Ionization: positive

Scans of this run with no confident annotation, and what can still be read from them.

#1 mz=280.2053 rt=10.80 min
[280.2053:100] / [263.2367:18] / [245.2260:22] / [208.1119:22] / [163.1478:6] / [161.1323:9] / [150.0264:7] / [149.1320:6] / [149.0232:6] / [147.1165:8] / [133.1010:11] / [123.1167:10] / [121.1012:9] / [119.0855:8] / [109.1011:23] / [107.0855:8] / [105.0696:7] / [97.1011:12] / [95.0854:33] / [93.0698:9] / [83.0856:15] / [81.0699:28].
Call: Fragments with one fitting formula: 161.1323 C12H17+, 149.1320 C11H17+, 147.1165 C11H15+, 123.1167 C9H15+, 121.1012 C9H13+, 119.0855 C9H11+, 109.1011 C8H13+, 107.0855 C8H11+, 105.0696 C8H9+, 97.1011 C7H13+, 95.0854 C7H11+, 93.0698 C7H9+, 83.0856 C6H11+, 81.0699 C6H9+. No confident formula. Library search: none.

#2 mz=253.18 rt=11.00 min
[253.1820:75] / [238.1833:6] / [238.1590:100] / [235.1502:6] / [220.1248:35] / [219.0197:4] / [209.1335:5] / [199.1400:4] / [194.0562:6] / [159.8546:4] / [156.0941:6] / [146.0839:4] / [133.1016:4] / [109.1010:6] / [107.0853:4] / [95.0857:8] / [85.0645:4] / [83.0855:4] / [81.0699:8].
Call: Fragments with one fitting formula: 109.1010 C8H13+, 95.0857 C7H11+, 81.0699 C6H9+. No confident formula. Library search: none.

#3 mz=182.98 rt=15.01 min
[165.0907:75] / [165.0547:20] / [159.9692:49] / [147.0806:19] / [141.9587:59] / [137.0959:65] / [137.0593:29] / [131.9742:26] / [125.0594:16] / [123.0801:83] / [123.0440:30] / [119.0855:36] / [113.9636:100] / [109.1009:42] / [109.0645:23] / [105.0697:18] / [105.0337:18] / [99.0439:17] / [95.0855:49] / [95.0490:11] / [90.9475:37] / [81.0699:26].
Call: Reads as inorganic or metal-containing ion. A better scan would help confirm this.
